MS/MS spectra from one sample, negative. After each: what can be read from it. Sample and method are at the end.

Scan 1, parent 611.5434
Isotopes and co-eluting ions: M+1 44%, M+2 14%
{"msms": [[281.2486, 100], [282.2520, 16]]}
Tentative formulas, best first: C41H71O3- 0.13. It comes off at 550 s.

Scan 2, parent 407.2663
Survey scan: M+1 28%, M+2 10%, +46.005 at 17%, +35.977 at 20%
{"msms": [[126.9056, 17], [389.2561, 100, "C20H37O7- (H2O lost)"], [390.2560, 34]]}
Ion formula C20H39O8-; adduct and structure open. A better scan would help confirm this. Confidence 0.91. It comes off at 553 s.

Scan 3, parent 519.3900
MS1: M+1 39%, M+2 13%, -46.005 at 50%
{"msms": [[126.9066, 8], [281.2448, 13], [315.2298, 8], [472.1781, 10], [473.3860, 100, "C27H53O6- (CH2O2 lost)"], [474.3849, 51], [475.3870, 12]]}
Ion formula C28H55O8-; adduct and structure open. A better scan would help confirm this. Confidence 0.90. It comes off at 554 s.

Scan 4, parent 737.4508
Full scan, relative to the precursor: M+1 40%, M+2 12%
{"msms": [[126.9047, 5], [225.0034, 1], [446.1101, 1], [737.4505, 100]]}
Ion formula C37H69O12S-; adduct and structure open. A better scan would help confirm this. It comes off at 556 s.

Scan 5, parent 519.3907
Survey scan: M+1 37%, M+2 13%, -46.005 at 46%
{"msms": [[126.9044, 9], [219.0896, 6], [281.2521, 5], [457.3532, 5, "C26H49O6- (C2H6O2 lost)"], [473.3835, 100, "C27H53O6- (CH2O2 lost)"], [474.3897, 21]]}
Best ion formula, uncertain: C28H55O8-. A better scan would help confirm this. Confidence 0.90. It comes off at 556 s.

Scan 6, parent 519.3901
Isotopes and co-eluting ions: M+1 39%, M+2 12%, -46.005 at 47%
{"msms": [[126.9051, 15], [459.3371, 8], [473.3854, 100, "C27H53O6- (CH2O2 lost)"], [474.3882, 64], [475.3843, 12]]}
Best ion formula, uncertain: C28H55O8-. A better scan would help confirm this. Confidence 0.90. It comes off at 558 s.

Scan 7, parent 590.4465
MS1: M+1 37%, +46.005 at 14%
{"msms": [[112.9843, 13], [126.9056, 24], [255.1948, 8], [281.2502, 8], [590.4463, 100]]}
Ion formula C32H64NO6S-; adduct and structure open. A better scan would help confirm this. It comes off at 558 s.

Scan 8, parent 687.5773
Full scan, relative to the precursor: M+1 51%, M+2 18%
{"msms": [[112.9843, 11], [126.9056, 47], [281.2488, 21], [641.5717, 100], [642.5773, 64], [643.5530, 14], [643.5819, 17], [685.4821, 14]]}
Best ion formula, uncertain: C40H79O8-. A better scan would help confirm this. It comes off at 559 s.

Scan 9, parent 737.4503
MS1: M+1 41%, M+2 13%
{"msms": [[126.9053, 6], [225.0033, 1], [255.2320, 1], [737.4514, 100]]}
Ion formula C37H69O12S-; adduct and structure open. A better scan would help confirm this. It comes off at 560 s.

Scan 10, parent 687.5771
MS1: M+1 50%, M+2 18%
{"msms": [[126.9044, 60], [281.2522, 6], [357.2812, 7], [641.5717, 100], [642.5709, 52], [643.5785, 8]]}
Best ion formula, uncertain: C40H79O8-. A better scan would help confirm this. Some main peaks are unassigned, so the spectrum may be mixed. It comes off at 560 s.

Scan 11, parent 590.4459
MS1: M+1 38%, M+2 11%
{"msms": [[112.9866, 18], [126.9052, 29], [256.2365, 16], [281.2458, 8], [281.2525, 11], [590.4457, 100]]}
Ion formula C32H64NO6S-; adduct and structure open. A better scan would help confirm this. It comes off at 560 s.

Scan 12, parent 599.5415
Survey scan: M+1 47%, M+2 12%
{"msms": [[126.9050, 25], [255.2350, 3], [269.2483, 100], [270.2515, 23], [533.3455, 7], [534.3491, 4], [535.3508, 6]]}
Tentative formulas, best first: C40H71O3- 0.48. It comes off at 560 s.

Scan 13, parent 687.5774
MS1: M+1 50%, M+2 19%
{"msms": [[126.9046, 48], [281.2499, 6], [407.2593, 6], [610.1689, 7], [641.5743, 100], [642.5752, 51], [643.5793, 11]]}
Best ion formula, uncertain: C40H79O8-. A better scan would help confirm this. It comes off at 562 s.

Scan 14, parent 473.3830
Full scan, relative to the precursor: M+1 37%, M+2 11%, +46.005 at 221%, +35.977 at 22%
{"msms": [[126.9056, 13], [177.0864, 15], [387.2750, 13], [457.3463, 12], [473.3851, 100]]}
Best ion formula, uncertain: C27H53O6-. This ion alone may not settle the call. It comes off at 566 s.

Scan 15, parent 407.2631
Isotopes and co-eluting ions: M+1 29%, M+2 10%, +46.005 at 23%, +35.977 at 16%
{"msms": [[126.9054, 39], [389.2538, 100, "C24H37O2S- (H2O lost)"], [390.2641, 25], [407.2664, 32, "C24H39O3S- (precursor)"]]}
Best ion formula, uncertain: C24H39O3S-. A better scan would help confirm this. Confidence 0.86. It comes off at 568 s.

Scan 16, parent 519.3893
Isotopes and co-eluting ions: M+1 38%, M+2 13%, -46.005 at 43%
{"msms": [[101.0606, 3], [126.9075, 5], [159.0453, 3], [199.1714, 4, "C12H23O2-"], [219.0878, 3], [329.2854, 6], [473.3842, 100, "C27H53O6- (CH2O2 lost)"], [473.4134, 4], [474.3868, 40], [475.3871, 5]]}
Best ion formula, uncertain: C28H55O8-. Confidence 0.72. It comes off at 571 s.

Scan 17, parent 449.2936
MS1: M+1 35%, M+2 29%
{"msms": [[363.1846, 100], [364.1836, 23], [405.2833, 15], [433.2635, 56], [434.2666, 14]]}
Tentative formulas, best first: C26H42ClN2O2- 0.17. It comes off at 572 s.

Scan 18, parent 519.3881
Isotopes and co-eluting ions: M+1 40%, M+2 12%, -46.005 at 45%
{"msms": [[126.9049, 15], [329.2894, 7], [473.3837, 100, "C27H53O6- (CH2O2 lost)"], [474.3860, 37], [475.3833, 5]]}
Ion formula C28H55O8-; adduct and structure open. A better scan would help confirm this. Confidence 0.91. It comes off at 573 s.

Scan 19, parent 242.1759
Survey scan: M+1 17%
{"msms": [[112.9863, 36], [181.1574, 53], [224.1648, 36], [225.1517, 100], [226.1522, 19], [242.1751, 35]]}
Ion formula C13H24NO3-; adduct and structure open. A better scan would help confirm this. It comes off at 573 s.

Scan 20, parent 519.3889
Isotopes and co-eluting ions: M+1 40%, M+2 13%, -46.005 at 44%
{"msms": [[126.9027, 4], [473.3835, 100, "C27H53O6- (CH2O2 lost)"], [474.3839, 26], [475.3801, 4]]}
Best ion formula, uncertain: C28H55O8-. Confidence 0.72. It comes off at 575 s.

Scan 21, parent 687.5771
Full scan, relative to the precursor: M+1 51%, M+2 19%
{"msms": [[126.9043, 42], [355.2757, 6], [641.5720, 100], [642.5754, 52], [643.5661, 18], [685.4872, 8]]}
Likely inorganic or metal-containing ion. Confidence 0.80. It comes off at 575 s.

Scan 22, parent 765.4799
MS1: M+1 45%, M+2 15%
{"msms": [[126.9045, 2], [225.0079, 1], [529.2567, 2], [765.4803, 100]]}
Ion formula C39H73O12S-; adduct and structure open. A better scan would help confirm this. It comes off at 577 s.

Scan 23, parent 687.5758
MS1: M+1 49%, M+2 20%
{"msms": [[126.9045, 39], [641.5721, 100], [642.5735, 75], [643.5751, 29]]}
Best ion formula, uncertain: C40H79O8-. A better scan would help confirm this. Some main peaks are unassigned, so the spectrum may be mixed. It comes off at 577 s.

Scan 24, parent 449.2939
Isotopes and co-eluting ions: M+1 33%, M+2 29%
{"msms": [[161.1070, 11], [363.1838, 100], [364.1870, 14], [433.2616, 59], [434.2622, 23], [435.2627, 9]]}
Tentative formulas, best first: C26H42ClN2O2- 0.13. It comes off at 577 s.

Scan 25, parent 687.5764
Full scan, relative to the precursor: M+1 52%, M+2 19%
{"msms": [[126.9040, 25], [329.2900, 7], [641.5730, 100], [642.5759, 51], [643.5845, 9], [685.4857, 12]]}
Likely inorganic or metal-containing ion. Confidence 0.80. It comes off at 579 s.

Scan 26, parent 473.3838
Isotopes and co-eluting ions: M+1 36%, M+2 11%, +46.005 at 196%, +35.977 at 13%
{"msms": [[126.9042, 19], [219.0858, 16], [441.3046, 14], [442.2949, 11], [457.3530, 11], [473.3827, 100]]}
Best ion formula, uncertain: C27H53O6-. This ion alone may not settle the call. It comes off at 579 s.

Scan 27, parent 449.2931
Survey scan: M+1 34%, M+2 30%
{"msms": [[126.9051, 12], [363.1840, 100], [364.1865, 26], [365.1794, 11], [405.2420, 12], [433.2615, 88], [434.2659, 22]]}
Tentative formulas, best first: C27H37N4O2- 0.24. It comes off at 579 s.

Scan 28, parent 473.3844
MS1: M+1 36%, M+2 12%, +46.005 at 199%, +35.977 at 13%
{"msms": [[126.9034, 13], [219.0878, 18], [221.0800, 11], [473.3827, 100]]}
Best ion formula, uncertain: C27H53O6-. This ion alone may not settle the call. It comes off at 581 s.

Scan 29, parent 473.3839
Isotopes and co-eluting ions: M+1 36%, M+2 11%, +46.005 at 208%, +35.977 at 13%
{"msms": [[126.9037, 19], [219.0876, 11, "C9H15O6-"], [457.3528, 21, "C26H49O6- (CH4 lost)"], [473.3827, 100, "C27H53O6- (precursor)"]]}
Best ion formula, uncertain: C27H53O6-. This ion alone may not settle the call. Confidence 0.56. It comes off at 583 s.

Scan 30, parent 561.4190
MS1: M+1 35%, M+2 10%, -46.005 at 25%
{"msms": [[101.0617, 10, "C5H9O2-"], [227.2018, 100, "C14H27O2-"], [228.2047, 13], [241.2173, 40, "C15H29O2-"], [242.2224, 10], [247.1728, 21, "C13H27O2S-"], [333.2106, 14, "C17H33O4S-"], [501.4228, 8], [502.4225, 9], [561.4189, 47, "C31H61O6S- (precursor)"]]}
Best ion formula, uncertain: C31H61O6S-. Confidence 0.61. It comes off at 586 s.

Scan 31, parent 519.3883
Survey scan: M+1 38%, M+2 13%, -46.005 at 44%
{"msms": [[143.1059, 5], [219.0840, 4], [255.2334, 2], [387.2800, 3], [473.3839, 100, "C27H53O6- (CH2O2 lost)"], [474.3869, 45], [475.3900, 10], [517.4128, 4]]}
Ion formula C28H55O8-; adduct and structure open. A better scan would help confirm this. Confidence 0.95. It comes off at 588 s.

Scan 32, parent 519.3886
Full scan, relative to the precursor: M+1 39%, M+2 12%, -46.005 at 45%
{"msms": [[126.9062, 2], [387.2713, 2], [387.2794, 3], [457.3564, 3], [473.3837, 100, "C27H53O6- (CH2O2 lost)"], [474.3866, 38], [475.3820, 8], [517.4084, 3]]}
Ion formula C28H55O8-; adduct and structure open. A better scan would help confirm this. Confidence 0.91. It comes off at 592 s.

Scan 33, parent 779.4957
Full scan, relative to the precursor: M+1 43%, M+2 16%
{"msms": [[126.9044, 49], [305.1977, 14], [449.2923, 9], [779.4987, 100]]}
Best ion formula, uncertain: C40H75O12S-. A better scan would help confirm this. It comes off at 592 s.

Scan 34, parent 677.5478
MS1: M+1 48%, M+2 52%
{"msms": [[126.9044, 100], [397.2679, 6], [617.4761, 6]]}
Likely inorganic or metal-containing ion. A better scan would help confirm this. Confidence 0.78. It comes off at 594 s.

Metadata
Species: Asparagopsis taxiformis
Mass spectrometer: Bruker timsTOF
This injection: extract: crude extract; sampling year: 2021; material: gametophyte thalli; time: Summer; sample source: sample; temp: 29
Data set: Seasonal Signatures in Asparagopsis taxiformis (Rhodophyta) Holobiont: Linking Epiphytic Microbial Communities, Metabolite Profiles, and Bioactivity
